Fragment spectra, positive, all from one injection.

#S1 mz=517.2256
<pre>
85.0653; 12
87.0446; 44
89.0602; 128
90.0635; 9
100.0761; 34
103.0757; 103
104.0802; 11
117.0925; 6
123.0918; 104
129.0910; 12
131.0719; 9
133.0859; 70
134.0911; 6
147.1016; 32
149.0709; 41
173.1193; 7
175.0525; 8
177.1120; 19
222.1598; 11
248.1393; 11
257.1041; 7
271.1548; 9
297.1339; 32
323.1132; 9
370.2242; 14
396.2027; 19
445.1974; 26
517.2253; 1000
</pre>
By mass alone: 89.0602 C4H9O2+, 87.0446 C4H7O2+. No confident formula. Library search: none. Observed at 3.4 min.

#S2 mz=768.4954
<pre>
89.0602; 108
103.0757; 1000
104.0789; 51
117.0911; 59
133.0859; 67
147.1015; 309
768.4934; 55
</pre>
Tentatively COCCOCCOCCOCCOCCOCCOCCOCCOCCOCCOCCOCCOCCOCCOCCOCCOC (C34H70O17, [M+NH4]+). Class: Organooxygen compounds. Observed at 3.4 min.
Fragment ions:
- m/z 768.4934 C34H74NO17+ (precursor)
- m/z 147.1015 C7H15O3+
- m/z 117.0911 C6H13O2+
- m/z 103.0757 C5H11O2+
- m/z 89.0602 C4H9O2+
Ranked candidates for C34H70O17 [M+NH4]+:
- COCCOCCOCCOCCOCCOCCOCCOCCOCCOCCOCCOCCOCCOCCOCCOCCOC: 64%
- none of these: 36%

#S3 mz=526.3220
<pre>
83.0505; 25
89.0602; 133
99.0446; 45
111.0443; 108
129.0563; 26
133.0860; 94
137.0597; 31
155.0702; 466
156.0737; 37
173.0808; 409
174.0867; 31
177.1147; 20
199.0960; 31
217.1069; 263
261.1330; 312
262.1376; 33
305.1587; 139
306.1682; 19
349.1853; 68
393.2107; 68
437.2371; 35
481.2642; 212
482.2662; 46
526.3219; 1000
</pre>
Best ion formula, uncertain: C24H48NO11+. Observed at 3.4 min.
Fragment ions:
- m/z 526.3219 C24H48NO11+ (precursor)
- m/z 481.2642 C22H41O11+ (loss of C2H7N)
- m/z 437.2371 C20H37O10+ (loss of C4H11NO)
- m/z 393.2107 C18H33O9+ (loss of C6H15NO2)
- m/z 349.1853 C16H29O8+ (loss of C8H19NO3)
- m/z 305.1587 C14H25O7+
- m/z 261.1330 C12H21O6+
- m/z 217.1069 C10H17O5+
- m/z 199.0960 C10H15O4+
- m/z 177.1147 C8H17O4+
- m/z 173.0808 C8H13O4+
- m/z 137.0597 C8H9O2+
- m/z 129.0563 C6H9O3+
- m/z 111.0443 C6H7O2+
- m/z 99.0446 C5H7O2+
- m/z 89.0602 C4H9O2+
- m/z 83.0505 C5H7O+

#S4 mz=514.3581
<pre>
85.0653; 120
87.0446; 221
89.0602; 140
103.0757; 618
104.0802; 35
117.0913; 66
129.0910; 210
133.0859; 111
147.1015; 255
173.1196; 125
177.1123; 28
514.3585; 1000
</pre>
By mass alone: 89.0602 C4H9O2+, 87.0446 C4H7O2+. No confident formula. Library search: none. Observed at 3.4 min.

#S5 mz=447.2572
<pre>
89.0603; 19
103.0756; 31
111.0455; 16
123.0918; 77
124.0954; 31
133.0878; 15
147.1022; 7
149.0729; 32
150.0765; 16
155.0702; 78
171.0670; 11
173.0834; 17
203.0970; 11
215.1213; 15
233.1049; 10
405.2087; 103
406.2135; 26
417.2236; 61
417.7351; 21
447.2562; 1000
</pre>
The ion is C20H40NaO9+. Another ion of the same compound would help confirm this. Observed at 3.4 min.

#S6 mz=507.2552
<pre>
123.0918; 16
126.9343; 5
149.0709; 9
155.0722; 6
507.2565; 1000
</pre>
The ion is C22H44KO10+. Another ion of the same compound would help confirm this. Observed at 3.4 min.

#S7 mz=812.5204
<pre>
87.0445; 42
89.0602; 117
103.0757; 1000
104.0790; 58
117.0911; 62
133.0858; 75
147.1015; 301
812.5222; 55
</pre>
Tentatively COCCOCCOCCOCCOCCOCCOCCOCCOCCOCCOCCOCCOCCOCCOCCOCCOCCOC (C36H74O18, [M+NH4]+). Class: Organooxygen compounds. Observed at 3.4 min.
Fragment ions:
- m/z 812.5222 C36H78NO18+ (precursor)
- m/z 147.1015 C7H15O3+
- m/z 117.0911 C6H13O2+
- m/z 103.0757 C5H11O2+
- m/z 89.0602 C4H9O2+
- m/z 87.0445 C4H7O2+
Ranked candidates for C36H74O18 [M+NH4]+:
- COCCOCCOCCOCCOCCOCCOCCOCCOCCOCCOCCOCCOCCOCCOCCOCCOCCOC: 58%
- COCCOCCOCCOCCOCCOCC(COCCOCCOCCOCCOCCOC)OCCOCCOCCOCCOCCOC: 5%
- none of these: 37%

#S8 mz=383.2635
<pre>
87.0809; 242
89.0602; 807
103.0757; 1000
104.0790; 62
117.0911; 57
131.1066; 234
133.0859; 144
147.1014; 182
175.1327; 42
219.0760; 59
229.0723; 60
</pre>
Tentatively CCCOCCOCCOCCOCCOCCOCCOCCOC (C18H38O8, [M+H]+). Class: Organooxygen compounds. Observed at 3.5 min.
Fragment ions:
- m/z 175.1327 C9H19O3+
- m/z 147.1014 C7H15O3+
- m/z 131.1066 C7H15O2+
- m/z 117.0911 C6H13O2+
- m/z 103.0757 C5H11O2+
- m/z 89.0602 C4H9O2+
- m/z 87.0809 C5H11O+
Ranked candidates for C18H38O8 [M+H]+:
- CCCOCCOCCOCCOCCOCCOCCOCCOC: 52%
- COCCOCCOCCOCCOCCOCCOCCOC(C)C: 13%
- none of these: 35%

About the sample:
Species: Homo sapiens
Instrument: Q Exactive
Study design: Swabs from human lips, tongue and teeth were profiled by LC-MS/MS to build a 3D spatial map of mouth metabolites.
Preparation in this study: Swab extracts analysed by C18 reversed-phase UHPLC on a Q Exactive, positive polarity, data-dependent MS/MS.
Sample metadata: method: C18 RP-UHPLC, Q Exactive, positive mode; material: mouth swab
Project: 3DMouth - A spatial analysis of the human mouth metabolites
